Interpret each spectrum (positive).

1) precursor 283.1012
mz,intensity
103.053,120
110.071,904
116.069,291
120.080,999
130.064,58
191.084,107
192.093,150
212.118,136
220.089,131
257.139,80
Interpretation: [M+Na]+ of C14H16N2O3; a weak lead is cyclo(tyrosyl-prolyl), O=C1NC(Cc2ccc(O)cc2)C(=O)N2CCCC12 or something close to it. This ion alone may not settle the call. Confidence 0.64. Eluted at 1.6 min.
Peak formulas, by exact mass: m/z 130.064 C9H8N+; m/z 120.080 C8H10N+; m/z 116.069 C5H10NO2+

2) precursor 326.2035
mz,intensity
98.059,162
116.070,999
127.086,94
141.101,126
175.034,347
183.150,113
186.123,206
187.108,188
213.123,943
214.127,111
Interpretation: [M+H]+ of C16H27N3O4; a weak lead is Ile-Pro-Pro, CCC(C)C(N)C(=O)N1CCCC1C(=O)N1CCCC1C(=O)O or something close to it. Class: Polypeptides. Confidence 0.52. Eluted at 1.6 min.
Peak formulas, by exact mass: m/z 213.123 C10H17N2O3+; m/z 187.108 C8H15N2O3+; m/z 186.123 C8H16N3O2+; m/z 183.150 C10H19N2O+; m/z 141.101 C7H13N2O+; m/z 127.086 C6H11N2O+; m/z 116.070 C5H10NO2+; m/z 98.059 C5H8NO+
Candidates for C16H27N3O4 [M+H]+, with the chance of each: Ile-Pro-Pro, CCC(C)C(N)C(=O)N1CCCC1C(=O)N1CCCC1C(=O)O: 38%; Leu-Pro-Pro, CC(C)CC(N)C(=O)N1CCCC1C(=O)N1CCCC1C(=O)O: 30%; something else: 32%

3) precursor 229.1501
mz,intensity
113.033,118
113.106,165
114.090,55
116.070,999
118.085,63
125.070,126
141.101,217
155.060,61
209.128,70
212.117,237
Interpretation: Fragments with one fitting formula: 118.085 C5H12NO2+. Eluted at 1.7 min.

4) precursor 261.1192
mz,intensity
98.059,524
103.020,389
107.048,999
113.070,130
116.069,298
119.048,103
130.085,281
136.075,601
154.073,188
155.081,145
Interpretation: Likely cyclo(tyrosyl-prolyl), O=C1NC(Cc2ccc(O)cc2)C(=O)N2CCCC12 or a close isomer (C14H16N2O3, [M+H]+). Class: Carboxylic acids and derivatives. Confidence 0.83. Eluted at 1.7 min.
Peak formulas, by exact mass: m/z 155.081 C7H11N2O2+; m/z 136.075 C8H10NO+; m/z 130.085 C6H12NO2+; m/z 119.048 C8H7O+; m/z 116.069 C5H10NO2+; m/z 113.070 C5H9N2O+; m/z 107.048 C7H7O+; m/z 98.059 C5H8NO+
Candidates for C14H16N2O3 [M+H]+, with the chance of each: cyclo(tyrosyl-prolyl), O=C1NC(Cc2ccc(O)cc2)C(=O)N2CCCC12: 83%; O=C1NC2CCCN(C2=O)C1Cc1ccc(O)cc1: 4%; something else: 13%

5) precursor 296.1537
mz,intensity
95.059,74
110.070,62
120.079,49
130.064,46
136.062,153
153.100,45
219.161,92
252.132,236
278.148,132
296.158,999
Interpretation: No annotation. Eluted at 1.7 min.

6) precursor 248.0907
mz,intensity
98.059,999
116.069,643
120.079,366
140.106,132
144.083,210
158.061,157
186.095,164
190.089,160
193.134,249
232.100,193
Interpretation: Fragments with one fitting formula: 116.069 C5H10NO2+. Candidate ion formulas, none certain: C10H18NO4S+, score 0.23. Eluted at 1.7 min.

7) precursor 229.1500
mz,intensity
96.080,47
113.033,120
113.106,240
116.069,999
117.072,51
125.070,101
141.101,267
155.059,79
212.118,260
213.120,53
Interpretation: Unknown. Eluted at 1.8 min.

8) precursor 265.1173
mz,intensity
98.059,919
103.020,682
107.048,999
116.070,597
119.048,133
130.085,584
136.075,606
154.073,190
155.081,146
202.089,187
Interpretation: C10H21N2O4S+; most likely C10H20N2O4S as [M+H]+. No structure assigned. Class: Carboxylic acids and derivatives. Confidence 0.86. Eluted at 1.8 min.
Peak formulas, by exact mass: m/z 202.089 C9H16NO2S+ loss of CH5NO2; m/z 155.081 C7H11N2O2+; m/z 136.075 C8H10NO+; m/z 130.085 C6H12NO2+; m/z 119.048 C8H7O+; m/z 116.070 C5H10NO2+; m/z 107.048 C7H7O+; m/z 103.020 C4H7OS+; m/z 98.059 C5H8NO+

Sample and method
Sample origin: Photorhabdus or Xenorhabdus
Mass spectrometer: impact
Preparation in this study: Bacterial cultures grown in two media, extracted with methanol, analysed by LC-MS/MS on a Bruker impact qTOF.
Extract: methanol
Method: Bruker impact qTOF LC-MS/MS
Material: bacterial culture extract
Study: PhotoXeno Thai screen
